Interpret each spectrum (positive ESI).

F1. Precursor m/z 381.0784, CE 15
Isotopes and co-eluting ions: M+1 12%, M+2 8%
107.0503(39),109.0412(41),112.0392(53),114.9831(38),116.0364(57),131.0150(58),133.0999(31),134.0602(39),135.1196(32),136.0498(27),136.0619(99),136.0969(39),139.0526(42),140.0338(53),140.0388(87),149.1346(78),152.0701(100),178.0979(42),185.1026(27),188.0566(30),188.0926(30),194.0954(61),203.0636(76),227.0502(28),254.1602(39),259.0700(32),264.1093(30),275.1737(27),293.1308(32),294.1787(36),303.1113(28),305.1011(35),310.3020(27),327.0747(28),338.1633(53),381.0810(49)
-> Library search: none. No confident formula. By mass alone: 136.0969 C5H14NO3+, 112.0392 C5H6NO2+. It comes off at 651 s.

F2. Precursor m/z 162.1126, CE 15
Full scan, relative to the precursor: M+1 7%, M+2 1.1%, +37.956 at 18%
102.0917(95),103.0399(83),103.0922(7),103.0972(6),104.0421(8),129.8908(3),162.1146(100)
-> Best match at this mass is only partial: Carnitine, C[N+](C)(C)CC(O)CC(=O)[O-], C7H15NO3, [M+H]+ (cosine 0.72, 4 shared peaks). Candidate ion formulas, none certain: C7H16NO3+ 0.35. Neutral losses: C3H9N to 103.0399, C2H4O2 to 102.0917. By mass alone: 103.0399 C4H7O3+, 102.0917 C5H12NO+. It comes off at 586 s.

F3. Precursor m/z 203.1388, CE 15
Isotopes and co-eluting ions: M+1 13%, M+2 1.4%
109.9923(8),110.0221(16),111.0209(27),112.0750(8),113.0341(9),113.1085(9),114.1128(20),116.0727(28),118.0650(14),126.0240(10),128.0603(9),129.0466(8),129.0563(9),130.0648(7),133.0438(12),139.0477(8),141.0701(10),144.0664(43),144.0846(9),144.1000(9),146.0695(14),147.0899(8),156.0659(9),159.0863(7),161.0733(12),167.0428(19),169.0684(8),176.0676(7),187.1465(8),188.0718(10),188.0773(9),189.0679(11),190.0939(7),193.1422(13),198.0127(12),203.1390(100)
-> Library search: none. No confident formula. Neutral losses: C3H9N to 144.0664. By mass alone: 144.0664 C6H10NO3+. It comes off at 544 s.

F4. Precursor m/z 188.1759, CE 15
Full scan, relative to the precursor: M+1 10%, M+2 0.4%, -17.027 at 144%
100.0765(100) C5H10NO+ (C4H12N2 lost),101.0777(3),102.0919(2),103.0551(3),110.1059(3),112.0380(2),115.0572(17),117.0199(3),117.0707(3),126.0906(3),128.0689(4),128.1072(21) C7H14NO+ (C2H8N2 lost),129.1384(3),130.0474(2),131.0600(3),132.0656(5),140.0697(3),141.0847(3),142.0635(2),143.1170(23),144.0570(3),144.0717(3),144.0814(4),144.1420(4),145.0766(4),147.1037(3),150.0588(4),160.0517(2),160.0791(2),161.1097(2),171.1487(5) C9H19N2O+ (NH3 lost),172.0889(2),173.0676(4)
-> C9H22N3O+; most likely C9H21N3O as [M+H]+. No structure assigned. A better scan would help confirm this. Confidence 0.79. It comes off at 510 s.

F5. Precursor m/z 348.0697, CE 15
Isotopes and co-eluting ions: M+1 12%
119.0348(11),119.0390(3),136.0620(100) C5H6N5+,137.0652(7)
-> [M+H]+ of C10H14N5O7P; probably adenosine 5'-monophosphate, Nc1ncnc2c1ncn2C1OC(COP(=O)(O)O)C(O)C1O or a near isomer. Confidence 0.84. It comes off at 635 s.
Candidates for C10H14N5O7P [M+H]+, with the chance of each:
- adenosine 5'-monophosphate, Nc1ncnc2c1ncn2C1OC(COP(=O)(O)O)C(O)C1O 0.30
- 3'-AMP, Nc1ncnc2c1ncn2C1OC(CO)C(OP(=O)(O)O)C1O 0.05
- 2'-Adenylic acid, Nc1ncnc2c1ncn2C1OC(CO)C(O)C1OP(=O)(O)O 0.04
- something else 0.61

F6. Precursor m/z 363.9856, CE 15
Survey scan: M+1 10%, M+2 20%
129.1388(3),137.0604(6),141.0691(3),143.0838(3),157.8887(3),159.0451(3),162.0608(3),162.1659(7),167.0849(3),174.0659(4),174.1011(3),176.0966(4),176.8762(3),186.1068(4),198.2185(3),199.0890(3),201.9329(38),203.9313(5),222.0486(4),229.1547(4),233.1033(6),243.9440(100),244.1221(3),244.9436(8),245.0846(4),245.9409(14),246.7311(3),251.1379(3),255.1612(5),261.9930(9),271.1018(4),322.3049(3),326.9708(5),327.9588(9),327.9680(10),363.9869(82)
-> Likely inorganic or metal-containing ion. A better scan would help confirm this. Confidence 0.78. It comes off at 552 s.

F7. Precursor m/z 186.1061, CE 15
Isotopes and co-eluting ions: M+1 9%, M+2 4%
100.0225(18) C4H6NS+ (C4H10N2 lost),100.0762(6),100.0811(3),101.0785(5),107.0530(3),114.1066(4),119.9139(2),126.0385(3),127.0329(100) C5H7N2S+ (C3H9N lost),128.0369(8),129.0277(16),143.9234(2),186.1067(11) C8H16N3S+ precursor
-> Tentative composition C8H16N3S+. The call may need more than this one scan. Confidence 0.54. It comes off at 547 s.

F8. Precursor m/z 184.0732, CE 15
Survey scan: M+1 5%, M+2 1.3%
100.0656(6),101.0698(3),102.0700(3),104.0065(4),104.0132(4),104.1069(7) C5H14NO+ (HPO3 lost),105.9210(9),108.0241(3),110.9354(4),111.0933(4),111.8846(3),113.0405(4),113.9824(3),115.9840(3),116.9313(7),120.9766(3),125.0000(100) C2H6O4P+ (C3H9N lost),128.0727(2),128.0907(5),128.1238(2),128.8738(5),131.1356(3),131.9362(3),135.1330(3),138.9447(5),149.0097(3),149.0523(3),150.8501(3),157.9315(2),159.8633(9),166.0638(8) C5H13NO3P+ (H2O lost),168.2113(5),169.0656(2),170.0703(3),184.0715(17),184.0763(6)
-> Tentative composition C5H15NO4P+. Confidence 0.84. It comes off at 793 s.

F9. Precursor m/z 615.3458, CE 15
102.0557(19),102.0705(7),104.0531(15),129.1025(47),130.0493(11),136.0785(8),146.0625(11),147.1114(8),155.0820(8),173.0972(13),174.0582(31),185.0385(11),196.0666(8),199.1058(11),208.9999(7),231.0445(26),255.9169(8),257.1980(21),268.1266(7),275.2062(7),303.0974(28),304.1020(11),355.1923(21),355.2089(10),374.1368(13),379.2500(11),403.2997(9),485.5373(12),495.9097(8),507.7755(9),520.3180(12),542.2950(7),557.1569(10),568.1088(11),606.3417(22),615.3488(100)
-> Likely multiply charged ion. This ion alone may not settle the call. Confidence 0.90. The spectrum may be mixed. It comes off at 890 s.

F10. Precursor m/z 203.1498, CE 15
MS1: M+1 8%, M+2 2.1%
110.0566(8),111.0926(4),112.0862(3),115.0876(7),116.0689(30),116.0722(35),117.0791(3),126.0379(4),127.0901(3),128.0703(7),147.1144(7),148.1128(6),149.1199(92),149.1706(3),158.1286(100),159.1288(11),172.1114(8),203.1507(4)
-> Composition C8H19N4O2+; not identified further. A better scan would help confirm this. It comes off at 892 s.

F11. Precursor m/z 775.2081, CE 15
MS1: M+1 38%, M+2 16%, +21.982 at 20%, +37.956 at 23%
108.0435(9),130.0496(47) C5H8NO3+,130.0539(9),131.0457(31) C4H7N2O3+,140.0175(14) C6H6NOS+,170.0281(11) C7H8NO2S+,177.0324(98),185.0410(16),194.0815(15) C10H12NO3+,213.0866(9),226.0734(8),231.0431(100),235.0205(31),238.0706(43),243.0381(10) C8H11N4OS2+,243.0436(22) C9H11N2O4S+,245.0574(8),256.0825(26),257.0764(8),274.0910(15),288.0679(9),355.0728(68),356.0733(10),421.0845(56),423.0790(12),475.0932(21),484.1161(33),485.1153(10),550.1243(56),551.1302(14),677.1965(10),757.1941(25),757.2064(19) C26H41N6O16S2+ (H2O lost),758.2120(9),759.2045(10),775.2051(22) C26H43N6O17S2+ precursor
-> Tentative composition C26H43N6O17S2+. Confidence 0.59. It comes off at 764 s.
Candidates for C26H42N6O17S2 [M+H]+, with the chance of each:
- NC(CCC(=O)NC(CSSCC(NC(=O)CCC(NCC(=O)C(O)C(O)C(O)CO)C(=O)O)C(=O)NCC(=O)O)C(=O)NCC(=O)O)C(=O)O (in silico) 0.17
- something else 0.83

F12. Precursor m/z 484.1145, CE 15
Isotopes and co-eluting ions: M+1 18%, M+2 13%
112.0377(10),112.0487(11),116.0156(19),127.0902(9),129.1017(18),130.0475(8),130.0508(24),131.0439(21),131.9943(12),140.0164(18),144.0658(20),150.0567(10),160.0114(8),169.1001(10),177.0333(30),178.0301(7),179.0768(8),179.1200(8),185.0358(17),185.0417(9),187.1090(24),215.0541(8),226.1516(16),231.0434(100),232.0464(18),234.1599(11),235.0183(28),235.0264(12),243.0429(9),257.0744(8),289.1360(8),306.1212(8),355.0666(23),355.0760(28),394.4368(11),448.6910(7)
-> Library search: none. No confident formula. By mass alone: 144.0658 C6H10NO3+, 130.0508 C5H8NO3+. It comes off at 765 s.

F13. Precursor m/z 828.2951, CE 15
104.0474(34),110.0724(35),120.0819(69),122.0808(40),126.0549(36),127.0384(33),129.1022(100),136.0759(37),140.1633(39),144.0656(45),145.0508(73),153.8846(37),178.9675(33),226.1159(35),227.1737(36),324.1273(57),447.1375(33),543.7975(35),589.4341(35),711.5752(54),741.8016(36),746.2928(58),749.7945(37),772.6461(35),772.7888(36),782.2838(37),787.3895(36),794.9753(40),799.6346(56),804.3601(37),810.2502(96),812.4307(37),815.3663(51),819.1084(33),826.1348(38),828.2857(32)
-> Tentative composition C30H54NO25+. A better scan would help confirm this. Much of the strong signal is not assigned to this ion. The spectrum may be mixed. It comes off at 900 s.

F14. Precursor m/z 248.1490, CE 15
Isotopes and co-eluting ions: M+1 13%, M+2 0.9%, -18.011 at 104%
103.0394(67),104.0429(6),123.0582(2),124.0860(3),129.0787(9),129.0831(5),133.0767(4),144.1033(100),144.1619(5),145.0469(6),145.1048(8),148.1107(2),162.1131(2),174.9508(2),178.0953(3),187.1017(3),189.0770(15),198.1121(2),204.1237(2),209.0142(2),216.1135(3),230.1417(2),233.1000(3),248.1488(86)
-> Tentative composition C11H22NO5+. A better scan would help confirm this. It comes off at 511 s.

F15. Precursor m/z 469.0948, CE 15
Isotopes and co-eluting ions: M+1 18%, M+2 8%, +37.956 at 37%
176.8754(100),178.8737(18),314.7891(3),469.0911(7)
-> Likely inorganic or metal-containing ion. Confidence 0.80. It comes off at 590 s.

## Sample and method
Mass spectrometer: Waters SYNAPT G2-S
